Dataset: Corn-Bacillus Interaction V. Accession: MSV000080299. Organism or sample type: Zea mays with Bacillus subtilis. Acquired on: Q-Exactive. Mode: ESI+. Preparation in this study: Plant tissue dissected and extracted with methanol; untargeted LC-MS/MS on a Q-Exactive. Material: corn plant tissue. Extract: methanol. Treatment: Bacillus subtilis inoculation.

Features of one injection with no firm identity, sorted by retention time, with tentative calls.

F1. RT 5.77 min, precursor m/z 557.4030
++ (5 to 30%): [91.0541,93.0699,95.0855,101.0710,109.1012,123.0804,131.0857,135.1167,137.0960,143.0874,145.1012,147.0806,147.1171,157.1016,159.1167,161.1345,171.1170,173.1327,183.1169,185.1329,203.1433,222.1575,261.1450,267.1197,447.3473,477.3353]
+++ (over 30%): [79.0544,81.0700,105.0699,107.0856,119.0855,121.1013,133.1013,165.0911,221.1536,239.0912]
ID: By mass alone: 173.1327 C13H17+, 171.1170 C13H15+, 159.1167 C12H15+, 157.1016 C12H13+, 147.1171 C11H15+, 145.1012 C11H13+, 135.1167 C10H15+, 131.0857 C10H11+, 119.0855 C9H11+, 109.1012 C8H13+, 107.0856 C8H11+, 105.0699 C8H9+, 101.0710 C4H9N2O+, 95.0855 C7H11+, 93.0699 C7H9+, 91.0541 C7H7+, 81.0700 C6H9+, 79.0544 C6H7+. Ranked ion formulas (unconfirmed): C31H57O8+ 0.46; C35H57O3S+ 0.10. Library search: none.

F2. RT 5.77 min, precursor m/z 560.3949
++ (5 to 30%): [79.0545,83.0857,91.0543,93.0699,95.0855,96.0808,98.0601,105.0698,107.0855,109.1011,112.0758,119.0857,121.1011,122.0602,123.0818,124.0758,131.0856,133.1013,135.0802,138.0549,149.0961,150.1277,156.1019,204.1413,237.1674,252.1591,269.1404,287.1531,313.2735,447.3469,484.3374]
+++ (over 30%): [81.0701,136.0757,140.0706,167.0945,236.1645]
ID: Best ion formula, uncertain: C31H55NNaO6+. Another ion of the same compound would help confirm this. Estimated probability 0.58.
Peak assignments: 484.3374 C28H47NNaO4+ (C3H8O2 lost); 313.2735 C19H37O3+; 287.1531 C17H21NO3+•; 269.1404 C17H19NO2+•; 252.1591 C14H22NO3+; 236.1645 C14H22NO2+; 167.0945 C9H13NO2+•; 156.1019 C8H14NO2+; 150.1277 C10H16N+; 149.0961 C10H13O+; 140.0706 C7H10NO2+; 138.0549 C7H8NO2+; 136.0757 C8H10NO+; 135.0802 C9H11O+; 131.0856 C10H11+; 124.0758 C7H10NO+; 122.0602 C7H8NO+; 119.0857 C9H11+; 112.0758 C6H10NO+; 109.1011 C8H13+; 107.0855 C8H11+; 105.0698 C8H9+; 98.0601 C5H8NO+; 96.0808 C6H10N+; 95.0855 C7H11+; 93.0699 C7H9+; 91.0543 C7H7+; 83.0857 C6H11+; 81.0701 C6H9+; 79.0545 C6H7+

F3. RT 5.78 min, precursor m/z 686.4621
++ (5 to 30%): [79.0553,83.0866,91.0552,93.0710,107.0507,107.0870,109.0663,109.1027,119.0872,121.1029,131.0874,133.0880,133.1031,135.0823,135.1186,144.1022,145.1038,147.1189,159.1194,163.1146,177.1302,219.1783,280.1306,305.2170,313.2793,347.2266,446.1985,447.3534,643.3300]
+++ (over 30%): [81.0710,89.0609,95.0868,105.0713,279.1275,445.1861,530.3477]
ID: Ion formula C40H64NO8+; adduct and structure open. This scan alone may not settle the call.
